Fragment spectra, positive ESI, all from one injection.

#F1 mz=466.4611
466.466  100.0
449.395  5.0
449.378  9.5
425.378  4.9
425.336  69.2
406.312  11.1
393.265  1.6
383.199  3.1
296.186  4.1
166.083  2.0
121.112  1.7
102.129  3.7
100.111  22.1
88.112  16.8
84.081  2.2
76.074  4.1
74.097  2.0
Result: Low-mass fragments fit 102.129 C6H16N+, 100.111 C6H14N+, 88.112 C5H14N+. Formula: undetermined. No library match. RT 292 s.

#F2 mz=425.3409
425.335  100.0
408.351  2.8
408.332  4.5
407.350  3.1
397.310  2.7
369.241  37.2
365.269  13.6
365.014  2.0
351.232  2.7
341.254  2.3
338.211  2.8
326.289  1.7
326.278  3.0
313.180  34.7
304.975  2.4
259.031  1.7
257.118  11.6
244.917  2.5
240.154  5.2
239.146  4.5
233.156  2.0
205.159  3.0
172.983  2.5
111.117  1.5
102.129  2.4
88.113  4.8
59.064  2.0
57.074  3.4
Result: Low-mass fragments fit 102.129 C6H16N+, 88.113 C5H14N+. Formula: undetermined. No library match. RT 305 s.

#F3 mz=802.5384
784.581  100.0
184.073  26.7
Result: Best ion formula, uncertain: C46H77NO8P+. RT 308 s.

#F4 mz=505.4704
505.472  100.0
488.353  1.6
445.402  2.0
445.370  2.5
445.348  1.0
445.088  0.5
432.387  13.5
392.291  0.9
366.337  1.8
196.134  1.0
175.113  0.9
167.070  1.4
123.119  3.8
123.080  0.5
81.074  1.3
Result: Formula candidates: C32H61N2O2+, score 0.35. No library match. RT 312 s.

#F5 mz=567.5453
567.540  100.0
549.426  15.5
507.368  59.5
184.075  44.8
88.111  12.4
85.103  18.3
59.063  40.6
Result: Low-mass fragments fit 88.111 C5H14N+, 85.103 C6H13+. Formula: undetermined. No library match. RT 313 s.

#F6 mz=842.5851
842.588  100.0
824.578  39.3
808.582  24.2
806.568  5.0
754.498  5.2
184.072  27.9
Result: Precursor loses H2O to 824.578, 2 H2O to 806.568. Formula: undetermined. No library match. RT 313 s.

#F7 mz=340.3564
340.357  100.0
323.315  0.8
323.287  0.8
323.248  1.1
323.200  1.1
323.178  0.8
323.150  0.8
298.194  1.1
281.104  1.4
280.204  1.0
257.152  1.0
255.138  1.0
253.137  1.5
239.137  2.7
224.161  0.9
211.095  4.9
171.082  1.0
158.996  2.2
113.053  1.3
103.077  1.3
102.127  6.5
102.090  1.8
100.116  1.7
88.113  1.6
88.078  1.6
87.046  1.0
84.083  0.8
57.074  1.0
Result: Best ion formula, uncertain: C22H46NO+. The call may need more than this one scan. RT 314 s.

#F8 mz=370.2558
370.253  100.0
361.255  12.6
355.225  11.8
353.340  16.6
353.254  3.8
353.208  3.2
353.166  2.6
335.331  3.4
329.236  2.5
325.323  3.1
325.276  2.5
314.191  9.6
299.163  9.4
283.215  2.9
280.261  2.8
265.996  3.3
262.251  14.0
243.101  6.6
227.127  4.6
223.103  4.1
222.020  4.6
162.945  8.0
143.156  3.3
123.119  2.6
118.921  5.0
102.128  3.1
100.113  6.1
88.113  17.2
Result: Low-mass fragments fit 102.128 C6H16N+, 100.113 C6H14N+, 88.113 C5H14N+. Formula: undetermined. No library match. RT 323 s.

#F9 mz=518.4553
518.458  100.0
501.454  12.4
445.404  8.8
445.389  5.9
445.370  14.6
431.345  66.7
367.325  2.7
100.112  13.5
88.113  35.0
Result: Low-mass fragments fit 100.112 C6H14N+, 88.113 C5H14N+. Formula: undetermined. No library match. RT 328 s.

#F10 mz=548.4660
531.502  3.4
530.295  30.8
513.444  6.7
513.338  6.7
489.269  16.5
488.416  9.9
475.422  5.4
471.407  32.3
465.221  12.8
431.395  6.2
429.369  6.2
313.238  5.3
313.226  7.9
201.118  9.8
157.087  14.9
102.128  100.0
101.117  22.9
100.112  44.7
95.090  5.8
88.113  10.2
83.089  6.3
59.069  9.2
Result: Low-mass fragments fit 102.128 C6H16N+, 100.112 C6H14N+, 88.113 C5H14N+. Formula candidates: C34H62NO4+, score 0.46. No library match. RT 328 s.

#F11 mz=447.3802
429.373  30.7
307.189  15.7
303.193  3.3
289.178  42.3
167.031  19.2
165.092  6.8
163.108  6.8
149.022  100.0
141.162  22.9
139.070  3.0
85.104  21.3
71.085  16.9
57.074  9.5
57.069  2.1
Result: Best ion formula, uncertain: C29H51O3+. A better scan would help confirm this. RT 330 s.

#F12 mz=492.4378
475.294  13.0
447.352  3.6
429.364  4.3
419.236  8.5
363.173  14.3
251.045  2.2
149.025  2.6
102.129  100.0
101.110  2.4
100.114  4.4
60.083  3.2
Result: Best ion formula, uncertain: C31H58NO3+. A better scan would help confirm this. RT 330 s.

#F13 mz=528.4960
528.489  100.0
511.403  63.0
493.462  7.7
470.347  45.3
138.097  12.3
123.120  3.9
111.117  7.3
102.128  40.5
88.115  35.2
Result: Precursor loses H2O + NH3 to 493.462. Low-mass fragments fit 111.117 C8H15+, 102.128 C6H16N+. Formula: undetermined. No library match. RT 331 s.

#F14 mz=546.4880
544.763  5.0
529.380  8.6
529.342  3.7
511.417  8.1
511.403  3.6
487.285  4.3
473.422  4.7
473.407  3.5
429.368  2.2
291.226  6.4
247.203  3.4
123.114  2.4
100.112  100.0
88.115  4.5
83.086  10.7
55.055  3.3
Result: Low-mass fragments fit 100.112 C6H14N+, 83.086 C6H11+. Formula: undetermined. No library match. RT 331 s.

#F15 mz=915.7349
906.596  10.7
857.560  26.0
855.527  20.8
830.579  25.6
830.526  25.6
828.571  15.3
828.539  30.7
638.543  17.9
517.474  8.1
469.368  100.0
469.343  59.6 <C32H46NaO+>
469.313  41.0 <C33H41O2+>
184.072  25.7
Result: Best ion formula, uncertain: C58H100NaO6+. This ion alone may not settle the call. RT 332 s.

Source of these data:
Sample origin: Mus musculus
Health: diabetic
Enos background: +/+
Material: plasma
Genotype: db/db
Dataset: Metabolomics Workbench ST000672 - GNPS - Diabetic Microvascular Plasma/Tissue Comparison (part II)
